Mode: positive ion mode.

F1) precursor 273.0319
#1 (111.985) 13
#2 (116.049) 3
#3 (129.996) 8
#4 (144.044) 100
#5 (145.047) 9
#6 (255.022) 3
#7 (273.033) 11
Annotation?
[M+H]+ of C13H8N2O3S, probably Indolokine A5, O=C(O)c1csc(C(=O)c2c[nH]c3ccccc23)n1. Likely class: Indoles and derivatives. RT = 7.4 min.
Possible structures for C13H8N2O3S [M+H]+ (probability): Indolokine A5, O=C(O)c1csc(C(=O)c2c[nH]c3ccccc23)n1: 0.74 | 1H-indole-3-carbonyl 1,3-thiazole-4-carboxylate, O=C(OC(=O)c1c[nH]c2ccccc12)c1cscn1: 0.03 | other: 0.23
Peak formulas, by exact mass: 111.985: C4H2NOS+ | 129.996: C4H4NO2S+ | 144.044: C9H6NO+ | 273.033: C13H9N2O3S+ (precursor)

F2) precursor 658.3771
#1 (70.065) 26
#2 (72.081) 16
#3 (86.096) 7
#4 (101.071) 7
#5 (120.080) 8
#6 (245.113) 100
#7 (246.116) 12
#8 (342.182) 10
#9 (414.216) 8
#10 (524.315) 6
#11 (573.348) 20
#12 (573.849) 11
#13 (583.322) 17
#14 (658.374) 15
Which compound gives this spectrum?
Small ions: 120.080 C8H10N+, 101.071 C4H9N2O+, 86.096 C5H12N+, 72.081 C4H10N+, 70.065 C4H8N+. Commonly read as 70.065 (proline immonium), though other structures fit. No confident formula. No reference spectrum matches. RT = 7.7 min

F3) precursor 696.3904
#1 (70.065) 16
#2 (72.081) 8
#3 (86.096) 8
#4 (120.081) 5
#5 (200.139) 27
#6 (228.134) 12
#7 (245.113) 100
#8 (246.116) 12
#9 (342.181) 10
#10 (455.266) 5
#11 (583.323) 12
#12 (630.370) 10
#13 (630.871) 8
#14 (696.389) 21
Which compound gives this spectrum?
Small ions: 86.096 C5H12N+, 72.081 C4H10N+, 70.065 C4H8N+. Commonly read as 70.065 (proline immonium), though other structures fit. No confident formula. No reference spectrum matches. RT = 7.7 min

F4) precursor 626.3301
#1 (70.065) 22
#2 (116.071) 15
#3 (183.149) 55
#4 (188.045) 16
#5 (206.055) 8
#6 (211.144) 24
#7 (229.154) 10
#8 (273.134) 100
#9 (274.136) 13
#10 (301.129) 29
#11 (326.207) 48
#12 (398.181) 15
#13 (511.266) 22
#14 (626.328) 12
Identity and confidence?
Likely formula C31H43N7O7 ([M+H]+, ion C31H44N7O7+). RT = 7.8 min.
Peak formulas, by exact mass: 70.065: C4H8N+ | 116.071: C5H10NO2+ | 183.149: C10H19N2O+ | 188.045: C9H6N3O2+ | 206.055: C9H8N3O3+ | 211.144: C11H19N2O2+ | 229.154: C11H21N2O3+ | 398.181: C20H24N5O4+ | 626.328: C31H44N7O7+ (precursor)

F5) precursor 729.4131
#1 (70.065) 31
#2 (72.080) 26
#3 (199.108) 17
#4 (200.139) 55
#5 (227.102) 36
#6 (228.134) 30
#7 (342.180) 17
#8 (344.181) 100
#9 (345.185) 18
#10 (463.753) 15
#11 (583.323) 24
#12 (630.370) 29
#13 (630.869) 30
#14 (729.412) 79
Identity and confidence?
Small ions: 72.080 C4H10N+, 70.065 C4H8N+. Commonly read as 70.065 (proline immonium), though other structures fit. No confident formula. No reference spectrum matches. RT = 8.0 min

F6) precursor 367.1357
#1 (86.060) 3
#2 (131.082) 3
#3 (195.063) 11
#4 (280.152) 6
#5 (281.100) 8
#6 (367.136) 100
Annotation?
Best ion formula, uncertain: C16H24NaO8+. A better scan would help confirm this. RT = 8.1 min.
Peak formulas, by exact mass: 195.063: C8H12NaO4+ | 367.136: C16H24NaO8+ (precursor)

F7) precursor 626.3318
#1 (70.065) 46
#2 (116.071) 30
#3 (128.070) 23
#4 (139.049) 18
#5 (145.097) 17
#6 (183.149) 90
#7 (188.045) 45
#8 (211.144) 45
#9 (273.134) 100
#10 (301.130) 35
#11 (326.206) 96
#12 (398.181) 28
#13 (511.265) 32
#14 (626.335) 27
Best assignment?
Likely formula C31H43N7O7 ([M+H]+, ion C31H44N7O7+). RT = 8.3 min.
Peak formulas, by exact mass: 70.065: C4H8N+ | 116.071: C5H10NO2+ | 128.070: C6H10NO2+ | 139.049: C6H7N2O2+ | 145.097: C6H13N2O2+ | 183.149: C10H19N2O+ | 188.045: C9H6N3O2+ | 211.144: C11H19N2O2+ | 398.181: C20H24N5O4+ | 626.335: C31H44N7O7+ (precursor)

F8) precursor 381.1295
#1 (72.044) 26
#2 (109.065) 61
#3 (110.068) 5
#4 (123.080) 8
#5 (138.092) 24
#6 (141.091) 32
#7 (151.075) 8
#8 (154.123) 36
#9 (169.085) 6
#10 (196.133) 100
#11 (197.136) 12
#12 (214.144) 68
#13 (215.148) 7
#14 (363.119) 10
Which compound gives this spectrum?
Best ion formula, uncertain: C18H25N2O3S2+. RT = 8.4 min.
Peak formulas, by exact mass: 72.044: C3H6NO+ | 109.065: C7H9O+ | 123.080: C8H11O+ | 138.092: C8H12NO+ | 141.091: C8H13O2+ | 151.075: C9H11O2+ | 154.123: C9H16NO+ | 169.085: C9H13O3+ | 196.133: C11H18NO2+ | 214.144: C11H20NO3+ | 363.119: C18H23N2O2S2+ loss of H2O

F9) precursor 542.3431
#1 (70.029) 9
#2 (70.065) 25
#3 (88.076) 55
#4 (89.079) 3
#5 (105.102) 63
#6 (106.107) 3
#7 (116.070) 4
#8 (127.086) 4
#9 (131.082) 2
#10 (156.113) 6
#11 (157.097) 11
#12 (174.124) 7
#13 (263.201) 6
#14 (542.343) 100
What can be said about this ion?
Small ions: 116.070 C5H10NO2+, 105.102 C4H13N2O+, 88.076 C4H10NO+, 70.065 C4H8N+, 70.029 C3H4NO+. Commonly read as 70.065 (proline immonium), though other structures fit. No confident formula. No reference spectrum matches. RT = 8.5 min

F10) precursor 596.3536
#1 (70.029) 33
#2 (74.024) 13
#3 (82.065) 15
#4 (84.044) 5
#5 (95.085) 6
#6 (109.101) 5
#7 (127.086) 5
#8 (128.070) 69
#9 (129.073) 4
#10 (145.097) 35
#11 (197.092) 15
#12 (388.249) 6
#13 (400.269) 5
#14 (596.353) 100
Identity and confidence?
Small ions: 127.086 C6H11N2O+, 109.101 C8H13+, 95.085 C7H11+, 84.044 C4H6NO+, 82.065 C5H8N+, 74.024 C2H4NO2+, 70.029 C3H4NO+. No confident formula. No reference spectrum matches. RT = 8.5 min

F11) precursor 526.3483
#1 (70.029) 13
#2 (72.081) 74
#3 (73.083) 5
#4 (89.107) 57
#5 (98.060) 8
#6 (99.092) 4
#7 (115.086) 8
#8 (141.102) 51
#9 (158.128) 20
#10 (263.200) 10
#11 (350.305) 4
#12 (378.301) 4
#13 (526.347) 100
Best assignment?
Small ions: 158.128 C7H16N3O+, 115.086 C5H11N2O+, 99.092 C5H11N2+, 98.060 C5H8NO+, 89.107 C4H13N2+, 72.081 C4H10N+, 70.029 C3H4NO+. No confident formula. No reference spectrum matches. RT = 8.7 min

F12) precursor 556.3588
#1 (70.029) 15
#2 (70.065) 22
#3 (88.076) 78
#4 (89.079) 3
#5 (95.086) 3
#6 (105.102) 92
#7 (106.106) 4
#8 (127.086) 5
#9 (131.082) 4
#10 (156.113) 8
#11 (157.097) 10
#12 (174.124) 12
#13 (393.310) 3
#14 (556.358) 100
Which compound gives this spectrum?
Small ions: 105.102 C4H13N2O+, 88.076 C4H10NO+, 70.065 C4H8N+, 70.029 C3H4NO+. Commonly read as 70.065 (proline immonium), though other structures fit. No confident formula. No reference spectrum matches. RT = 8.8 min

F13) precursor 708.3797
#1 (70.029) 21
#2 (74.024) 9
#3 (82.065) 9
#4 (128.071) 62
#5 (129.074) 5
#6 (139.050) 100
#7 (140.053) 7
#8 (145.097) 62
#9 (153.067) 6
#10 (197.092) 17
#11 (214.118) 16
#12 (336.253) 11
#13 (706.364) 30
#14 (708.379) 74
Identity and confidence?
Small ions: 145.097 C6H13N2O2+, 128.071 C6H10NO2+, 82.065 C5H8N+, 74.024 C2H4NO2+, 70.029 C3H4NO+. No confident formula. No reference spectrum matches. RT = 8.8 min

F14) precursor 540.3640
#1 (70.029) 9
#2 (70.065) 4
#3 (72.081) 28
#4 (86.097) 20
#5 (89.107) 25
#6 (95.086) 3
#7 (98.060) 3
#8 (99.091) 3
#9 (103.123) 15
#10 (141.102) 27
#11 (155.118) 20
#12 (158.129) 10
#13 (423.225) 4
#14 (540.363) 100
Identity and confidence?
Best ion formula, uncertain: C28H50N3O7+. RT = 8.9 min.
Peak formulas, by exact mass: 70.029: C3H4NO+ | 70.065: C4H8N+ | 72.081: C4H10N+ | 86.097: C5H12N+ | 89.107: C4H13N2+ | 95.086: C7H11+ | 98.060: C5H8NO+ | 99.091: C5H11N2+ | 103.123: C5H15N2+ | 141.102: C7H13N2O+ | 155.118: C8H15N2O+ | 158.129: C7H16N3O+ | 423.225: C22H33NO7+• | 540.363: C28H50N3O7+ (precursor)

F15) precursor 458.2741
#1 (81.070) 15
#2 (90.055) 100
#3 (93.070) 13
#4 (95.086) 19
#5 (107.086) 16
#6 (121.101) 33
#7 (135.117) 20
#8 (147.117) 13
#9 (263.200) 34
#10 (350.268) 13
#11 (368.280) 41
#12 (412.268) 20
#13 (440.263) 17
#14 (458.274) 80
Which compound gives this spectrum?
Likely formula C23H39NO8 ([M+H]+, ion C23H40NO8+). RT = 9.1 min.
Peak formulas, by exact mass: 81.070: C6H9+ | 90.055: C3H8NO2+ | 93.070: C7H9+ | 95.086: C7H11+ | 107.086: C8H11+ | 121.101: C9H13+ | 135.117: C10H15+ | 147.117: C11H15+ | 263.200: C17H27O2+ | 350.268: C21H36NO3+ | 368.280: C21H38NO4+ loss of C2H2O4 | 412.268: C22H38NO6+ loss of CH2O2 | 440.263: C23H38NO7+ loss of H2O | 458.274: C23H40NO8+ (precursor)

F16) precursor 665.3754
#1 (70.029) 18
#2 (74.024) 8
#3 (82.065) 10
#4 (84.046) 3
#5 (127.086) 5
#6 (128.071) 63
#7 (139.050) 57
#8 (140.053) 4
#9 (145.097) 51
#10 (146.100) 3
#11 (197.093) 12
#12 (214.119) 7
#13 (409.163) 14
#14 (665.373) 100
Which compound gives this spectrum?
Small ions: 145.097 C6H13N2O2+, 128.071 C6H10NO2+, 127.086 C6H11N2O+, 82.065 C5H8N+, 74.024 C2H4NO2+, 70.029 C3H4NO+. No confident formula. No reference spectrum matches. RT = 9.1 min

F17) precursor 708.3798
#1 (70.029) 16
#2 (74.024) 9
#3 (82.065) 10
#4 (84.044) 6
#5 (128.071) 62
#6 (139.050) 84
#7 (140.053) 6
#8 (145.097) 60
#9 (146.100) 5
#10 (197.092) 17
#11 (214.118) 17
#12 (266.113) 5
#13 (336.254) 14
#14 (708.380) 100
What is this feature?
Small ions: 145.097 C6H13N2O2+, 139.050 C6H7N2O2+, 128.071 C6H10NO2+, 84.044 C4H6NO+, 82.065 C5H8N+, 74.024 C2H4NO2+, 70.029 C3H4NO+. No confident formula. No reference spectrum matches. RT = 9.1 min

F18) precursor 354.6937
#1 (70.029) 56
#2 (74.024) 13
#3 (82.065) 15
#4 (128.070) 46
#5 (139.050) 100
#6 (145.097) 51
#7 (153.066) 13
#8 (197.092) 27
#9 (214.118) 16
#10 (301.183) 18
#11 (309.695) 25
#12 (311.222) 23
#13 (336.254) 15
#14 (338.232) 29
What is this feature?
Small ions: 139.050 C6H7N2O2+, 128.070 C6H10NO2+, 82.065 C5H8N+, 74.024 C2H4NO2+, 70.029 C3H4NO+. No confident formula. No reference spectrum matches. RT = 9.2 min

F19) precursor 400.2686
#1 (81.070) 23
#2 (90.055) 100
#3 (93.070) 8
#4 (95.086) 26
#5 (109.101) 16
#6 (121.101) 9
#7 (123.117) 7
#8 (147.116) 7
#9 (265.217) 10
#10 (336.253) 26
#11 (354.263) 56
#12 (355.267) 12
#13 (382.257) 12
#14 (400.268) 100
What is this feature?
Likely formula C21H37NO6 ([M+H]+, ion C21H38NO6+). RT = 9.2 min.
Peak formulas, by exact mass: 81.070: C6H9+ | 90.055: C3H8NO2+ | 93.070: C7H9+ | 95.086: C7H11+ | 109.101: C8H13+ | 121.101: C9H13+ | 123.117: C9H15+ | 147.116: C11H15+ | 265.217: C17H29O2+ | 336.253: C20H34NO3+ loss of CH2O2 + H2O | 354.263: C20H36NO4+ loss of CH2O2 | 382.257: C21H36NO5+ loss of H2O | 400.268: C21H38NO6+ (precursor)

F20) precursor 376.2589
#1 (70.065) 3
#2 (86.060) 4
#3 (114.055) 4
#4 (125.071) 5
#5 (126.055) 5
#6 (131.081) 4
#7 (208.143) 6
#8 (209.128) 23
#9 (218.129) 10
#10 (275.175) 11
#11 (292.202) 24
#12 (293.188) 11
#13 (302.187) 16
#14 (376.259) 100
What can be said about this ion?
Tentatively CC(C)(C)C(=O)Nc1cc(NC(=O)C(C)(C)C)cc(NC(=O)C(C)(C)C)c1 (C21H33N3O3, [M+H]+). RT = 9.3 min.
Possible structures for C21H33N3O3 [M+H]+ (probability): CC(C)(C)C(=O)Nc1cc(NC(=O)C(C)(C)C)cc(NC(=O)C(C)(C)C)c1: 0.69 | other: 0.31
Peak formulas, by exact mass: 70.065: C4H8N+ | 86.060: C4H8NO+ | 114.055: C5H8NO2+ | 125.071: C6H9N2O+ | 126.055: C6H8NO2+ | 131.081: C5H11N2O2+ | 208.143: C11H18N3O+ | 209.128: C11H17N2O2+ | 218.129: C12H16N3O+ | 275.175: C16H23N2O2+ | 292.202: C16H26N3O2+ loss of C5H8O | 302.187: C17H24N3O2+ loss of C4H10O | 376.259: C21H34N3O3+ (precursor)

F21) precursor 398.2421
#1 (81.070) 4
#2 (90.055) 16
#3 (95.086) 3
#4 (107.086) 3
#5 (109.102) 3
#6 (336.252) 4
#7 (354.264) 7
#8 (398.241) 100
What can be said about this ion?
Tentatively CC(C)(C)C(=O)Nc1cc(NC(=O)C(C)(C)C)cc(NC(=O)C(C)(C)C)c1 (C21H33N3O3, [M+Na]+). Another ion of the same compound would help confirm this. RT = 9.3 min.
Peak formulas, by exact mass: 81.070: C6H9+ | 90.055: C3H8NO2+ | 95.086: C7H11+ | 107.086: C8H11+ | 109.102: C8H13+ | 398.241: C21H33N3NaO3+ (precursor)

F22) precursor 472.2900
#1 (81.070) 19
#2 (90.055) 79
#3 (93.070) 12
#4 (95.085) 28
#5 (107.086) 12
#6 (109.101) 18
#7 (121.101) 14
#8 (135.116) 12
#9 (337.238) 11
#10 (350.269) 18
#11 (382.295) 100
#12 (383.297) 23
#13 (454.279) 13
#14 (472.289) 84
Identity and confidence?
Likely formula C24H41NO8 ([M+H]+, ion C24H42NO8+). RT = 9.4 min.
Peak formulas, by exact mass: 81.070: C6H9+ | 90.055: C3H8NO2+ | 93.070: C7H9+ | 95.085: C7H11+ | 107.086: C8H11+ | 109.101: C8H13+ | 121.101: C9H13+ | 135.116: C10H15+ | 337.238: C20H33O4+ | 350.269: C21H36NO3+ | 382.295: C22H40NO4+ loss of C2H2O4 | 454.279: C24H40NO7+ loss of H2O | 472.289: C24H42NO8+ (precursor)

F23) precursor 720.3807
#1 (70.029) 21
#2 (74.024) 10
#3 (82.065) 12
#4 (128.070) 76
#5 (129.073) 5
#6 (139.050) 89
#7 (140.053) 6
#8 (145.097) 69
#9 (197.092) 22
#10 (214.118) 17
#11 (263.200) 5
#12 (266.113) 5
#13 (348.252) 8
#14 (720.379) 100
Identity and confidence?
Small ions: 145.097 C6H13N2O2+, 139.050 C6H7N2O2+, 82.065 C5H8N+, 74.024 C2H4NO2+, 70.029 C3H4NO+. No confident formula. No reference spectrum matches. RT = 9.4 min

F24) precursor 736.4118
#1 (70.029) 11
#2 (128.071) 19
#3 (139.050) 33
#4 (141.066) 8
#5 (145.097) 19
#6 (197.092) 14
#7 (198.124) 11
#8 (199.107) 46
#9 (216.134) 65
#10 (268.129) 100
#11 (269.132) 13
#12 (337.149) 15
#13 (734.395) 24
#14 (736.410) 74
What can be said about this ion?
Small ions: 141.066 C6H9N2O2+, 139.050 C6H7N2O2+, 128.071 C6H10NO2+, 70.029 C3H4NO+. No confident formula. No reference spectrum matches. RT = 9.4 min

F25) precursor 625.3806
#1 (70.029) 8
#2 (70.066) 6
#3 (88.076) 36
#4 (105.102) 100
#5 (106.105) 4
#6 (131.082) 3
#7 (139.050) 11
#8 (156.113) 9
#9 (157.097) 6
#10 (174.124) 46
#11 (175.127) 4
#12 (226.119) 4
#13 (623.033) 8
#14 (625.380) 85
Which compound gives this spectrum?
Small ions: 105.102 C4H13N2O+, 88.076 C4H10NO+, 70.066 C4H8N+, 70.029 C3H4NO+. No confident formula. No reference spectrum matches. RT = 9.4 min

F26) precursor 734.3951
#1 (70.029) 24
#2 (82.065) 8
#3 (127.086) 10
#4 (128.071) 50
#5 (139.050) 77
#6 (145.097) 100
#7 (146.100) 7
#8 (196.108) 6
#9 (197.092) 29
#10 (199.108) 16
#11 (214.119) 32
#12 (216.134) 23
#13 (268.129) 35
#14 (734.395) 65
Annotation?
Small ions: 145.097 C6H13N2O2+, 139.050 C6H7N2O2+, 128.071 C6H10NO2+, 82.065 C5H8N+, 70.029 C3H4NO+. No confident formula. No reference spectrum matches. RT = 9.5 min

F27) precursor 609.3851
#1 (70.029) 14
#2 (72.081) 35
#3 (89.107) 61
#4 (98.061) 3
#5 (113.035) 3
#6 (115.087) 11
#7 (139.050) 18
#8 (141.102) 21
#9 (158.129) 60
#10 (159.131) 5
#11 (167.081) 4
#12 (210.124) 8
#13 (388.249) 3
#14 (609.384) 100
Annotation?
Small ions: 141.102 C7H13N2O+, 139.050 C6H7N2O2+, 115.087 C5H11N2O+, 89.107 C4H13N2+, 72.081 C4H10N+, 70.029 C3H4NO+. No confident formula. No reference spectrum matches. RT = 9.5 min

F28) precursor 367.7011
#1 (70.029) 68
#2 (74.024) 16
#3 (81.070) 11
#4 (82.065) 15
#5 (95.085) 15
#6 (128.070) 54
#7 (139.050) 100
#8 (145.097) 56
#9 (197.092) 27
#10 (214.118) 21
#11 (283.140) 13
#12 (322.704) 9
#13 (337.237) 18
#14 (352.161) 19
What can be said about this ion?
Small ions: 145.097 C6H13N2O2+, 139.050 C6H7N2O2+, 95.085 C7H11+, 82.065 C5H8N+, 81.070 C6H9+, 74.024 C2H4NO2+, 70.029 C3H4NO+. No confident formula. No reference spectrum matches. RT = 9.5 min

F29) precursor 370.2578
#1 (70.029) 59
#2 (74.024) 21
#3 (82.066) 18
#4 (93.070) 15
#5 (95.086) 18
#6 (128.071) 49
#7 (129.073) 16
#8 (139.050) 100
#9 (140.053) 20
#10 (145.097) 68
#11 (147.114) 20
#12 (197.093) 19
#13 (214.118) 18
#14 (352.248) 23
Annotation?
Best ion formula, uncertain: C20H36NO5+. A better scan would help confirm this. RT = 9.6 min.
Peak formulas, by exact mass: 70.029: C3H4NO+ | 74.024: C2H4NO2+ | 82.066: C5H8N+ | 93.070: C7H9+ | 95.086: C7H11+ | 128.071: C6H10NO2+ | 352.248: C20H34NO4+ loss of H2O

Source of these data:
Organism: Burkholderia cenocepacia
Instrument: impact II
Medium: M9 minimal medium
Strain: J2315
Method: positive mode, impact II
Extract: C18 SPE
Data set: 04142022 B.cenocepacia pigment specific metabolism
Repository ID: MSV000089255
